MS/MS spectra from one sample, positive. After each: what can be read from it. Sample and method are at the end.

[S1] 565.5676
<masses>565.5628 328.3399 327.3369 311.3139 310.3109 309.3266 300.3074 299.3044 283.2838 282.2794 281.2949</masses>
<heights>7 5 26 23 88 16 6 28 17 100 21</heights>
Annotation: The ion is C36H73N2O2+. Elutes at 568 s.

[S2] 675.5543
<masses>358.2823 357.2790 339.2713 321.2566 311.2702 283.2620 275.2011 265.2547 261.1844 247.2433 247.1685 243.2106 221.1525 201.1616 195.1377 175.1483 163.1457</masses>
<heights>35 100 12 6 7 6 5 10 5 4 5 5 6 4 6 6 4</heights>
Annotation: Tentative composition C42H75O6+. This scan alone may not settle the call. Elutes at 574 s.

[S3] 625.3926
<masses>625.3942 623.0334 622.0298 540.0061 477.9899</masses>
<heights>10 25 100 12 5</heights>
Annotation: Tentative composition C32H58NaO10+. Another ion of the same compound would help confirm this. Some main peaks are unassigned, so the spectrum may be mixed. Elutes at 618 s.

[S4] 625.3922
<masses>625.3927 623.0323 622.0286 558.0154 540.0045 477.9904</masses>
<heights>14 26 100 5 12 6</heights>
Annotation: Tentative composition C32H58NaO10+. Another ion of the same compound would help confirm this. Some main peaks are unassigned, so the spectrum may be mixed. Elutes at 630 s.

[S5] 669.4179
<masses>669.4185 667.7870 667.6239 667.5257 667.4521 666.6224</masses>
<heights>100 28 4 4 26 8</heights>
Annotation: Tentative composition C34H62NaO11+. Another ion of the same compound would help confirm this. Elutes at 632 s.

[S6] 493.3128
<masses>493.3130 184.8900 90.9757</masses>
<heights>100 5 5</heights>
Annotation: Tentative composition C26H46NaO7+. Another ion of the same compound would help confirm this. Elutes at 636 s.

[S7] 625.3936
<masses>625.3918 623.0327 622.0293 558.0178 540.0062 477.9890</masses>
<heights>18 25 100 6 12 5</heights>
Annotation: The ion is C32H58NaO10+. Another ion of the same compound would help confirm this. Some main peaks are unassigned, so the spectrum may be mixed. Elutes at 644 s.

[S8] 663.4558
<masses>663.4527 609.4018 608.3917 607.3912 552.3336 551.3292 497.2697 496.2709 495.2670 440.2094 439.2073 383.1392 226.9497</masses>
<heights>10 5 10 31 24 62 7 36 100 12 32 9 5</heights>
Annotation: The ion is C42H64O4P+. Elutes at 653 s.

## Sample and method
Organism: Homo sapiens
MS platform: maXis
Preparation in this study: Feces extracted in 50% MeOH with sulfamethazine, diluted 10x, C18 reversed-phase UHPLC on a Bruker maXis Impact QTOF.
Study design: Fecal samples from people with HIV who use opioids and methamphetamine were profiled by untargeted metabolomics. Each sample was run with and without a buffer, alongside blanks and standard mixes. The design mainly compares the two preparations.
Sample: material: feces; clinical group: HIV infection with opioid and methamphetamine addiction; treatment: with buffer; method: C18 RP-UHPLC, Bruker maXis Impact; extract: 50% methanol
Dataset: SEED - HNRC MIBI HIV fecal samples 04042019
Keywords: CMI, SEED, HIV, fecal, Human
Accession: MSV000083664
